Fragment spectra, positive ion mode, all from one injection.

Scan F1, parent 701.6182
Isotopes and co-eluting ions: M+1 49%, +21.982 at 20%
(95.085,19)
(97.101,13)
(105.070,219) "C8H9+"
(109.101,14)
(117.070,113) "C9H9+"
(119.086,12)
(120.081,12)
(122.096,29)
(123.117,13)
(131.085,167) "C10H11+"
(143.085,24)
(145.101,66) "C11H13+"
(157.101,18)
(159.117,29)
(173.132,33)
(187.148,31)
(197.131,13)
(201.164,23)
(215.181,27)
(286.218,15)
(337.290,18)
(353.282,13)
(355.298,160) "C25H39O+"
(367.299,62) "C26H39O+"
(384.325,1000) "C26H42NO+"
(401.351,434) "C26H45N2O+"
(479.804,16)
(665.597,68) "C44H77N2O2+"
What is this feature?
Tentative composition C44H81N2O4+. Retention time: 9.6 min.
Possible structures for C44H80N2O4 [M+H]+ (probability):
- CCCCCCC(O)CCCCCCCCCCC(=O)NCc1cccc(CNC(=O)CCCCCCCCCCC(O)CCCCCC)c1 (33%)
- something else (67%)

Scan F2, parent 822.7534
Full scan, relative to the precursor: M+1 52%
(67.054,635) "C5H7+"
(71.086,994) "C5H11+"
(81.070,1000) "C6H9+"
(95.085,981) "C7H11+"
(355.654,873)
(409.910,978)
(549.485,984) "C35H65O4+"
(609.179,869)
(609.379,845)
(648.174,753)
Identity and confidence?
Ion C51H100NO6+, likely [M+NH4]+ of C51H96O6; structure open. Retention time: 9.6 min.

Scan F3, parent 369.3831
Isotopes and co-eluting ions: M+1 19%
(57.070,30)
(67.999,24)
(71.085,29)
(121.029,19)
(228.054,18)
(245.847,20)
(324.325,1000) "C21H42NO+"
(369.384,513) "C23H49N2O+ (precursor)"
What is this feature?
Likely Stearamidopropyl dimethylamine, CCCCCCCCCCCCCCCCCC(=O)NCCCN(C)C or a close isomer (C23H48N2O, [M+H]+). Retention time: 9.6 min.
Possible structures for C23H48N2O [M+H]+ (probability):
- Stearamidopropyl dimethylamine, CCCCCCCCCCCCCCCCCC(=O)NCCCN(C)C (81%)
- something else (19%)

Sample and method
Sample origin: Homo sapiens
Acquired on: Thermo Q Exactive Orbitrap
Genotype: wild type
Strain: A549
Time: 24 hours
Material: lung cancer cells
Method: reversed phase C18, positive mode
Sample: chromatography: Reversed phase; Phenomenex Kinetex C18 (150 x 2.1mm,2.6um)
Title: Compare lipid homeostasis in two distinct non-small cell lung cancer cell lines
